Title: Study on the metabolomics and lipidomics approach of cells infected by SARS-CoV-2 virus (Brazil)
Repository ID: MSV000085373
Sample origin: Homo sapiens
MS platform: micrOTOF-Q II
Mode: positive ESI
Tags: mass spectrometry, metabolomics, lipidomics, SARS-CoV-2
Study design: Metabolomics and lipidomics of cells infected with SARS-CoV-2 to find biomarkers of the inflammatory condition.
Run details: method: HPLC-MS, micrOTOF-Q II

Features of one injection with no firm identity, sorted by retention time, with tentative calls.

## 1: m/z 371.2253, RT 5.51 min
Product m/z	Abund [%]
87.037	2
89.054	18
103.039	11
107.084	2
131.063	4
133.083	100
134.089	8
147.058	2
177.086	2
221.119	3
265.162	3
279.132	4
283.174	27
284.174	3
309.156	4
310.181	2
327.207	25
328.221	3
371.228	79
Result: Tentative composition C16H35O9+. Much of the strong signal is not assigned to this ion.

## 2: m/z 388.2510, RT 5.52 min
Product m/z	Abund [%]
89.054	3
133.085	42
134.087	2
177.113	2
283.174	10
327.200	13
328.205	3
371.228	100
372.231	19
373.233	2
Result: [M+NH4]+ of C16H34O9, probably Octaethylene glycol, OCCOCCOCCOCCOCCOCCOCCOCCO. Class: Organooxygen compounds. (p = 0.88).
Ranked candidates for C16H34O9 [M+NH4]+: Octaethylene glycol, OCCOCCOCCOCCOCCOCCOCCOCCO 0.88; not listed 0.12
Peak formulas, by exact mass: 133.085 C6H13O3+; 283.174 C12H27O7+; 327.200 C14H31O8+; 371.228 C16H35O9+

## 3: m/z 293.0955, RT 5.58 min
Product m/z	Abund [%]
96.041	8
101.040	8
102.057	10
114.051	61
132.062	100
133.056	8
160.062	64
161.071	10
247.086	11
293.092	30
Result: Ion formula C10H17N2O8+; adduct and structure open. This scan alone may not settle the call.

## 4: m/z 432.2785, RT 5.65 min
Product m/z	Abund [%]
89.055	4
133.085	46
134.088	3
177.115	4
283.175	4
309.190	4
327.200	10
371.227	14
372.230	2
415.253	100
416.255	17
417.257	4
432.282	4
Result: [M+NH4]+ of C18H38O10, probably Nonaethylene glycol, OCCOCCOCCOCCOCCOCCOCCOCCOCCO. (p = 0.86).
Ranked candidates for C18H38O10 [M+NH4]+: Nonaethylene glycol, OCCOCCOCCOCCOCCOCCOCCOCCOCCO 0.86; not listed 0.14
Peak formulas, by exact mass: 133.085 C6H13O3+; 283.175 C12H27O7+; 327.200 C14H31O8+; 371.227 C16H35O9+; 415.253 C18H39O10+; 432.282 precursor

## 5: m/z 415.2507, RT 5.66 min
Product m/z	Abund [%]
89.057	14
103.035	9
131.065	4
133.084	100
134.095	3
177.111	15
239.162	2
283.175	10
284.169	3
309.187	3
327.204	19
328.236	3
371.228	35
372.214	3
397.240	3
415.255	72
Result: [M+H]+ of C18H38O10, probably Nonaethylene glycol, OCCOCCOCCOCCOCCOCCOCCOCCOCCO. This scan alone may not settle the call. (p = 0.77).
Ranked candidates for C18H38O10 [M+H]+: Nonaethylene glycol, OCCOCCOCCOCCOCCOCCOCCOCCOCCO 0.77; not listed 0.23
Peak formulas, by exact mass: 133.084 C6H13O3+; 177.111 C8H17O4+; 283.175 C12H27O7+; 371.228 C16H35O9+; 415.255 precursor

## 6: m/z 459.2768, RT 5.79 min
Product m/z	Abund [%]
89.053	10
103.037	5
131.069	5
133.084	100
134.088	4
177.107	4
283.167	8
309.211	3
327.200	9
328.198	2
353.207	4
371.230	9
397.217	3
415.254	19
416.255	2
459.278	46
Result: [M+H]+ of C20H42O11, probably decaethylene glycol, OCCOCCOCCOCCOCCOCCOCCOCCOCCOCCO. (p = 0.81).
Ranked candidates for C20H42O11 [M+H]+: decaethylene glycol, OCCOCCOCCOCCOCCOCCOCCOCCOCCOCCO 0.81; not listed 0.19
Peak formulas, by exact mass: 131.069 C6H11O3+; 133.084 C6H13O3+; 327.200 C14H31O8+; 415.254 C18H39O10+; 459.278 precursor

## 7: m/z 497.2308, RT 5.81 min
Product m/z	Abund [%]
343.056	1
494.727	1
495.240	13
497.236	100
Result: Ion formula C20H42KO11+; adduct and structure open. This ion alone may not settle the call.

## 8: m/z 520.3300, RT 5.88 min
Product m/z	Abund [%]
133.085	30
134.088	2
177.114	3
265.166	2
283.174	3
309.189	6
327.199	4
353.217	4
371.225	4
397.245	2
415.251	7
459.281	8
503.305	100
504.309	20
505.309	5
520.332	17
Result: [M+NH4]+ of C22H46O12, probably undecaethylene glycol, OCCOCCOCCOCCOCCOCCOCCOCCOCCOCCOCCO. Class: Organooxygen compounds. (p = 0.85).
Ranked candidates for C22H46O12 [M+NH4]+: undecaethylene glycol, OCCOCCOCCOCCOCCOCCOCCOCCOCCOCCOCCO 0.85; not listed 0.15
Peak formulas, by exact mass: 133.085 C6H13O3+; 415.251 C18H39O10+; 459.281 C20H43O11+; 503.305 C22H47O12+; 520.332 precursor

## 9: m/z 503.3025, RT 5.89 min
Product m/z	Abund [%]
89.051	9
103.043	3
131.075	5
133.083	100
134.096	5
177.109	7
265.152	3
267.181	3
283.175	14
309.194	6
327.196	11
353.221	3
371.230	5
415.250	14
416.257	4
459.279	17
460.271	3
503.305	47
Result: Ion formula C22H47O12+; adduct and structure open. This scan alone may not settle the call. Much of the strong signal is not assigned to this ion.

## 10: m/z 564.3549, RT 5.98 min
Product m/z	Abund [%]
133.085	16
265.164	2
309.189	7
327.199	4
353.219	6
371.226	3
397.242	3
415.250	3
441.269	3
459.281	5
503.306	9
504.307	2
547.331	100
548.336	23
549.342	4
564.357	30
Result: [M+NH4]+ of C24H50O13, probably dodecaethylene glycol, OCCOCCOCCOCCOCCOCCOCCOCCOCCOCCOCCOCCO. Class: Organooxygen compounds. (p = 0.81).
Ranked candidates for C24H50O13 [M+NH4]+: dodecaethylene glycol, OCCOCCOCCOCCOCCOCCOCCOCCOCCOCCOCCOCCO 0.81; not listed 0.19
Peak formulas, by exact mass: 133.085 C6H13O3+; 309.189 C14H29O7+; 503.306 C22H47O12+; 547.331 C24H51O13+; 564.357 precursor

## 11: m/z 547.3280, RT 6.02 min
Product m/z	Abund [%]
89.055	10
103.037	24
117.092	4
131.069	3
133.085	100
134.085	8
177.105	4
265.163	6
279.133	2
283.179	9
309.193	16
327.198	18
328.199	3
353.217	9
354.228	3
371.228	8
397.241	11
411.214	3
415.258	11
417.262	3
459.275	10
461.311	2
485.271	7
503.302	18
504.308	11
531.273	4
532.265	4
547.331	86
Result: [M+H]+ of C24H50O13, probably dodecaethylene glycol, OCCOCCOCCOCCOCCOCCOCCOCCOCCOCCOCCOCCO. Class: Organooxygen compounds. This scan alone may not settle the call. (p = 0.70).
Ranked candidates for C24H50O13 [M+H]+: dodecaethylene glycol, OCCOCCOCCOCCOCCOCCOCCOCCOCCOCCOCCOCCO 0.70; not listed 0.30
Peak formulas, by exact mass: 133.085 C6H13O3+; 265.163 C12H25O6+; 327.198 C14H31O8+; 353.217 C16H33O8+; 371.228 C16H35O9+; 397.241 C18H37O9+; 459.275 C20H43O11+; 503.302 C22H47O12+; 547.331 precursor

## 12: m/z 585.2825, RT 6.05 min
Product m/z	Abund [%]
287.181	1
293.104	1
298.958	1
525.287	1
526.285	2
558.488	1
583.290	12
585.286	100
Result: Tentative composition C24H50KO13+. This ion alone may not settle the call.

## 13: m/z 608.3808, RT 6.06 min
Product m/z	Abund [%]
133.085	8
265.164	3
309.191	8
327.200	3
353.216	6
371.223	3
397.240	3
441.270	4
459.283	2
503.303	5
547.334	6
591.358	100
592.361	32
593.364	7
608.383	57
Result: [M+NH4]+ of C26H54O14, probably HO-PEG13-OH, OCCOCCOCCOCCOCCOCCOCCOCCOCCOCCOCCOCCOCCO. (p = 0.75).
Ranked candidates for C26H54O14 [M+NH4]+: HO-PEG13-OH, OCCOCCOCCOCCOCCOCCOCCOCCOCCOCCOCCOCCOCCO 0.75; not listed 0.25
Peak formulas, by exact mass: 133.085 C6H13O3+; 503.303 C22H47O12+; 547.334 C24H51O13+; 591.358 C26H55O14+; 608.383 precursor

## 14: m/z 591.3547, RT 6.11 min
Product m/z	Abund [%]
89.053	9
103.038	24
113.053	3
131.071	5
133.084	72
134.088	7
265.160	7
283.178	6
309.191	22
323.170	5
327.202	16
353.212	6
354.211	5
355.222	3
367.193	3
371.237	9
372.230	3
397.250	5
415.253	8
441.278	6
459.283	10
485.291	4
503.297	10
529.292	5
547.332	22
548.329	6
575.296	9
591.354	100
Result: Likely HO-PEG13-OH, OCCOCCOCCOCCOCCOCCOCCOCCOCCOCCOCCOCCOCCO or a close isomer (C26H54O14, [M+H]+). Class: Organooxygen compounds. (p = 0.75).
Ranked candidates for C26H54O14 [M+H]+: HO-PEG13-OH, OCCOCCOCCOCCOCCOCCOCCOCCOCCOCCOCCOCCOCCO 0.43; not listed 0.57
Peak formulas, by exact mass: 103.038 C4H7O3+; 131.071 C6H11O3+; 133.084 C6H13O3+; 309.191 C14H29O7+; 323.170 C14H27O8+; 327.202 C14H31O8+; 415.253 C18H39O10+; 485.291 C22H45O11+; 547.332 C24H51O13+; 591.354 precursor

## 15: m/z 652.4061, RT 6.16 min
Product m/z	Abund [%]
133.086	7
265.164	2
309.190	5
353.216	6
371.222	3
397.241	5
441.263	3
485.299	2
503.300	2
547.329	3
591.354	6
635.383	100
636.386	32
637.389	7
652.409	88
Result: [M+NH4]+ of C28H58O15, probably HO-PEG14-OH, OCCOCCOCCOCCOCCOCCOCCOCCOCCOCCOCCOCCOCCOCCO. Class: Organooxygen compounds. (p = 0.78).
Ranked candidates for C28H58O15 [M+NH4]+: HO-PEG14-OH, OCCOCCOCCOCCOCCOCCOCCOCCOCCOCCOCCOCCOCCOCCO 0.78; not listed 0.22
Peak formulas, by exact mass: 133.086 C6H13O3+; 309.190 C14H29O7+; 353.216 C16H33O8+; 591.354 C26H55O14+; 635.383 C28H59O15+; 652.409 precursor

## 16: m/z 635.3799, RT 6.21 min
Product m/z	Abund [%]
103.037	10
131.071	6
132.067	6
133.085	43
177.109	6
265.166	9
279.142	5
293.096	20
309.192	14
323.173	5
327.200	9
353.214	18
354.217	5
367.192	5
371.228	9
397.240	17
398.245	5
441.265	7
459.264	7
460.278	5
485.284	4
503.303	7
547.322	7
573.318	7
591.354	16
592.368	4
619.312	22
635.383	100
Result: [M+H]+ of C28H58O15, probably HO-PEG14-OH, OCCOCCOCCOCCOCCOCCOCCOCCOCCOCCOCCOCCOCCOCCO. This scan alone may not settle the call. (p = 0.77).
Ranked candidates for C28H58O15 [M+H]+: HO-PEG14-OH, OCCOCCOCCOCCOCCOCCOCCOCCOCCOCCOCCOCCOCCOCCO 0.77; not listed 0.23
Peak formulas, by exact mass: 103.037 C4H7O3+; 131.071 C6H11O3+; 133.085 C6H13O3+; 279.142 C12H23O7+; 327.200 C14H31O8+; 353.214 C16H33O8+; 371.228 C16H35O9+; 397.240 C18H37O9+; 441.265 C20H41O10+; 503.303 C22H47O12+; 591.354 C26H55O14+; 635.383 precursor

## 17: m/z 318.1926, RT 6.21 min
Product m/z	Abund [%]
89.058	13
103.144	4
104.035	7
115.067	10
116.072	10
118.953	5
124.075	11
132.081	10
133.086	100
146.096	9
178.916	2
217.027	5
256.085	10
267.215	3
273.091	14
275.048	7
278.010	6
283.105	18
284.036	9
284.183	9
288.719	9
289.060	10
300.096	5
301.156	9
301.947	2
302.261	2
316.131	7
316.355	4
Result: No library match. No confident formula. By mass alone: 146.096 C10H12N+, 132.081 C9H10N+.

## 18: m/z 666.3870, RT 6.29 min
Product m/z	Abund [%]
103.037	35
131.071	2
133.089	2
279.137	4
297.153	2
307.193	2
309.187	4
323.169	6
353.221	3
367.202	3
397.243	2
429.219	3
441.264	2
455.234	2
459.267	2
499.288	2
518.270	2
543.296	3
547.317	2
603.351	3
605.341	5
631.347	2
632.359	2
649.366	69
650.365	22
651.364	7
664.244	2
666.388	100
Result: Tentative composition C28H60NO16+.

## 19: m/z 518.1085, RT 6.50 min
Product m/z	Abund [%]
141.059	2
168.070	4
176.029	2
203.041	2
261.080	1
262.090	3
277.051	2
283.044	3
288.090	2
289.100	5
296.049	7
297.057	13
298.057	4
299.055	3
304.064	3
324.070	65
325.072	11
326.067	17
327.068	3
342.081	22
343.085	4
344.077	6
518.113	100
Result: Tentatively 1-hydroxymidazolam beta-glucuronide, O=C(O)C1OC(OCc2ncc3n2-c2ccc(Cl)cc2C(c2ccccc2F)=NC3)C(O)C(O)C1O or a related isomer (C24H21ClFN3O7, [M+H]+). Class: Benzodiazepines. (p = 0.65).
Ranked candidates for C24H21ClFN3O7 [M+H]+: 1-hydroxymidazolam beta-glucuronide, O=C(O)C1OC(OCc2ncc3n2-c2ccc(Cl)cc2C(c2ccccc2F)=NC3)C(O)C(O)C1O 0.65; 4-hydroxymidazolam beta-glucuronide, Cc1ncc2n1-c1ccc(Cl)cc1C(c1ccccc1F)=NC2OC1OC(C(=O)O)C(O)C(O)C1O 0.05; not listed 0.30
Peak formulas, by exact mass: 262.090 C10H16NO7+; 296.049 C11H10N3O7+; 297.057 C17H11ClFN2+; 324.070 C18H12ClFN3+; 342.081 C18H14ClFN3O+; 518.113 precursor
